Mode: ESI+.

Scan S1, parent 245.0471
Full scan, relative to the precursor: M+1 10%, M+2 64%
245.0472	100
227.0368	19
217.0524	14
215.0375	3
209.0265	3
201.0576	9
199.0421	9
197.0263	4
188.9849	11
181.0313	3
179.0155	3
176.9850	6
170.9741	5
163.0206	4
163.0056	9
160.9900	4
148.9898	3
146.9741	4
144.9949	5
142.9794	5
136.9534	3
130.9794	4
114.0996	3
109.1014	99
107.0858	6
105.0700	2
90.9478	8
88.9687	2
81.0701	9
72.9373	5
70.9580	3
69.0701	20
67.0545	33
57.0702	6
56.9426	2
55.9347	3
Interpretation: Losses from the precursor: H2O to 227.0368, CO to 217.0524, C4H8 to 188.9849. Candidate ion formulas, none certain: C10H13O5S+ (score 0.20, explains 89%); C10H16Cl2NaO+ (score 0.09, explains 74%). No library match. Retention 322 s. Energy setting: 40.

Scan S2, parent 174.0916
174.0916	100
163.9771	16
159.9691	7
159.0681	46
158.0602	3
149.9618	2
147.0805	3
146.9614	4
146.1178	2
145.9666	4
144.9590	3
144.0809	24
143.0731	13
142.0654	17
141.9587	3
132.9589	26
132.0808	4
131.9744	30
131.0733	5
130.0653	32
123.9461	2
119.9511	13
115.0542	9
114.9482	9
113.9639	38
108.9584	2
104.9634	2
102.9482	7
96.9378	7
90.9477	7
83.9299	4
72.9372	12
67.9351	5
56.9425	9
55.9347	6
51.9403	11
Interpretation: Ion formula probably C11H12NO+. The spectrum may be mixed. Retention 314 s. Energy setting: 40.

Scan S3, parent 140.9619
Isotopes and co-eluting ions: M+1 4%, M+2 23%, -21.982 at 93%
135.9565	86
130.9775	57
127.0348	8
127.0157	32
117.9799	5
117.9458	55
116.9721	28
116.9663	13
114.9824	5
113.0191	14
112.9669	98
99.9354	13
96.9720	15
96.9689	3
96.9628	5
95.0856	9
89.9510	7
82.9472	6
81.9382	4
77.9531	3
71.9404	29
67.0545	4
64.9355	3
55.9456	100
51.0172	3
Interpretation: Likely inorganic or metal-containing ion. Estimated probability 0.80. Retention 316 s. Energy setting: 40.

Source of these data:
Source: Mus musculus
Mass spectrometer: Thermo Q Exactive HF hybrid Orbitrap
Sample: treatment: room temperature control 23 C; genotype: wild type; material: brown adipose tissue; time: 2 days; method: positive mode, BEH C18
Title: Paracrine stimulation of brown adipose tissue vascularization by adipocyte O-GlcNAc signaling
